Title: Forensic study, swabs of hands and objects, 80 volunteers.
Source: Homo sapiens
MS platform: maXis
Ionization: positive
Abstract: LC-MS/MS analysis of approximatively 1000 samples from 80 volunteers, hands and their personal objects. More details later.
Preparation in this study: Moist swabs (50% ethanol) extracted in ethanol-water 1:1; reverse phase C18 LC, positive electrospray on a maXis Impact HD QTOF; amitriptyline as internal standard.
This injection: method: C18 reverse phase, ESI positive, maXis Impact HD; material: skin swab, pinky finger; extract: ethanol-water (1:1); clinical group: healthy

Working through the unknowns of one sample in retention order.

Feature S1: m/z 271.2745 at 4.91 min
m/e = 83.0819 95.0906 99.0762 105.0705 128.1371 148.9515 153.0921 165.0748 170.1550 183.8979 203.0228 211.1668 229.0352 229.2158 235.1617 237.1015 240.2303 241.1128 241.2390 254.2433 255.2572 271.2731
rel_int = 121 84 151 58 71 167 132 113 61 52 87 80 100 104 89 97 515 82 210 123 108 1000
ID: Best ion formula, uncertain: C16H35N2O+. This scan alone may not settle the call.

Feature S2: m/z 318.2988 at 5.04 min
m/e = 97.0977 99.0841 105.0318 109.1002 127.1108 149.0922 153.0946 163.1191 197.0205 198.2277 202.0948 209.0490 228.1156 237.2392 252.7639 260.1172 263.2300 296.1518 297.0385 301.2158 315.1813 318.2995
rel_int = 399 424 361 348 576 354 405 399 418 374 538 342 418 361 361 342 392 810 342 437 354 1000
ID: Best ion formula, uncertain: C18H40NO3+. Much of the strong signal is not assigned to this ion.

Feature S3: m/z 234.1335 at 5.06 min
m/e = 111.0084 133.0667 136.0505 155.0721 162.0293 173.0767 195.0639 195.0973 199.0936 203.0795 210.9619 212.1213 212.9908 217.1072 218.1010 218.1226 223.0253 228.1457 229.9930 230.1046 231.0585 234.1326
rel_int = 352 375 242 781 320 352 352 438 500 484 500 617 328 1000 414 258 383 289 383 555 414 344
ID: Best ion formula, uncertain: C10H20NO5+. This spectrum alone may not be enough to confirm it. Much of the strong signal is not assigned to this ion.

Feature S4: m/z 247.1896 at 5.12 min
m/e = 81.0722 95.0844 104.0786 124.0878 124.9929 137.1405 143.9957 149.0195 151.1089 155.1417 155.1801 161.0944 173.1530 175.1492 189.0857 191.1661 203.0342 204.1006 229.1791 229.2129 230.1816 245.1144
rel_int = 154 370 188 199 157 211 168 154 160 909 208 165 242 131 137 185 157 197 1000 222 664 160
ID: Tentatively the lipid MG 10:0 (C13H26O4, [M+H]+). Much of the strong signal is not assigned to this ion.

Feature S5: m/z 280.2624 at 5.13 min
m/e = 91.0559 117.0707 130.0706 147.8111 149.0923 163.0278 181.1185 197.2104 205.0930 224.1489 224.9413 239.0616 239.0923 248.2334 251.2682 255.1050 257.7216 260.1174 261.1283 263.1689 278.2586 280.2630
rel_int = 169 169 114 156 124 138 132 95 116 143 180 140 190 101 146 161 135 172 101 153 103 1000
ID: Best ion formula, uncertain: C18H34NO+. Much of the strong signal is not assigned to this ion.

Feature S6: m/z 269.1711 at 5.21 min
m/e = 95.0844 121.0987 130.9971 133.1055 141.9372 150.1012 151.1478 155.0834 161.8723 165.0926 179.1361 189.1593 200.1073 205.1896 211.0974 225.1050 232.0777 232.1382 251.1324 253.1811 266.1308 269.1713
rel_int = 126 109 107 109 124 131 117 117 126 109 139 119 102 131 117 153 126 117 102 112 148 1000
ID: Ion formula C13H26NaO4+; adduct and structure open. Another ion of the same compound would help confirm this.

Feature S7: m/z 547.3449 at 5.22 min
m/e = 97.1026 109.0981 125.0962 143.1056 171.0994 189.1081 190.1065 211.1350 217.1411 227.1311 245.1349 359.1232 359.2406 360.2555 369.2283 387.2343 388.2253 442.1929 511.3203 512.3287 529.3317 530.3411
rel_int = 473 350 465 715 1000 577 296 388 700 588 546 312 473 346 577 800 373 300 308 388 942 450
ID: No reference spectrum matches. No confident formula. Mass differences fit H2O to 529.3317. Low-mass fragments fit 125.0962 C8H13O+.

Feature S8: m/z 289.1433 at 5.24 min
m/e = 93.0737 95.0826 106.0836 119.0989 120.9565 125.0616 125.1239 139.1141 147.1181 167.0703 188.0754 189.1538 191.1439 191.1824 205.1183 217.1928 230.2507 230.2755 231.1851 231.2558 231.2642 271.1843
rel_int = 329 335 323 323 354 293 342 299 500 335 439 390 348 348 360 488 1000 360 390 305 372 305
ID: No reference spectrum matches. No confident formula.

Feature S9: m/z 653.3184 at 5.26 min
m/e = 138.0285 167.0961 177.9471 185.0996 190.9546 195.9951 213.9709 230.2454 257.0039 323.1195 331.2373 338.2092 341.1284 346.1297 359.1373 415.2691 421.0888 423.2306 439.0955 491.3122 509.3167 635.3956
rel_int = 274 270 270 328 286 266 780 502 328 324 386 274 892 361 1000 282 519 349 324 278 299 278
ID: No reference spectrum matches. No confident formula. Low-mass fragments fit 138.0285 C5H4N3O2+.

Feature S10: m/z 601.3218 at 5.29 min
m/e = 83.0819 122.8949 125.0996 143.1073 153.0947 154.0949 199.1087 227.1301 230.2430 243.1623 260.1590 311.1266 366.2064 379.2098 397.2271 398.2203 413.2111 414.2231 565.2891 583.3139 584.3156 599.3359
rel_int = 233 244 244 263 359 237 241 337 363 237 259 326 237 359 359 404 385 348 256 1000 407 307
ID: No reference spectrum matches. No confident formula. Mass differences fit H2O to 583.3139. Low-mass fragments fit 143.1073 C8H15O2+.

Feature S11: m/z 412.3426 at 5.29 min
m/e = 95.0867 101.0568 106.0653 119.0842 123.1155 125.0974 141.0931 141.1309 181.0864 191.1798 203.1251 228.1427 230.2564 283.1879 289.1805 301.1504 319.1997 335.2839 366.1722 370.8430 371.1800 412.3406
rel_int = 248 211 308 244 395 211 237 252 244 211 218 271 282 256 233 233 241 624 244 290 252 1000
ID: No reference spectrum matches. No confident formula. Low-mass fragments fit 106.0653 C7H8N+.

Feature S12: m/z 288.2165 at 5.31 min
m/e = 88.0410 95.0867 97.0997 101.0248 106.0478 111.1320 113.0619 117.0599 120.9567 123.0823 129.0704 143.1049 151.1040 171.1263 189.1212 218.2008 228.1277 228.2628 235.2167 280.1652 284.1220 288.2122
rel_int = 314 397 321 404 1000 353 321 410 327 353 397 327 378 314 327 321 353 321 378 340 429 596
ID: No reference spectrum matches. No confident formula.

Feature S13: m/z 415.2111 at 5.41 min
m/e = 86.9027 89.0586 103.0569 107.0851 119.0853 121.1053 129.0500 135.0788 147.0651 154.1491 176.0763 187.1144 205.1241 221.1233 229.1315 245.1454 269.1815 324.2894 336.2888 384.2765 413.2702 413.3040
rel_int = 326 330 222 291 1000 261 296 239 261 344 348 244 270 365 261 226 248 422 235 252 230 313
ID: Ion formula C24H31O6+; adduct and structure open. This scan alone may not settle the call. Much of the strong signal is not assigned to this ion.

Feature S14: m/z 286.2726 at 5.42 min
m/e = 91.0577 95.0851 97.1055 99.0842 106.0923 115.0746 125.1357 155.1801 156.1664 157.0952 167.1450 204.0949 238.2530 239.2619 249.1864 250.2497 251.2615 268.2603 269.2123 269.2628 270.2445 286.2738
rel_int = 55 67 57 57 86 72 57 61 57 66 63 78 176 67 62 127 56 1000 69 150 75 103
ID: Ion formula C17H36NO2+; adduct and structure open. This scan alone may not settle the call.

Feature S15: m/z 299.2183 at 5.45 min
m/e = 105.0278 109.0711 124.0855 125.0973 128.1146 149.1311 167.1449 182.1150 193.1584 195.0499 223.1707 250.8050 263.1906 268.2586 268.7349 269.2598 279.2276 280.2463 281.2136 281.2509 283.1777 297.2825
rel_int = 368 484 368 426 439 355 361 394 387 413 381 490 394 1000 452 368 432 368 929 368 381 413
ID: Best ion formula, uncertain: C17H31O4+. This scan alone may not settle the call. Much of the strong signal is not assigned to this ion.
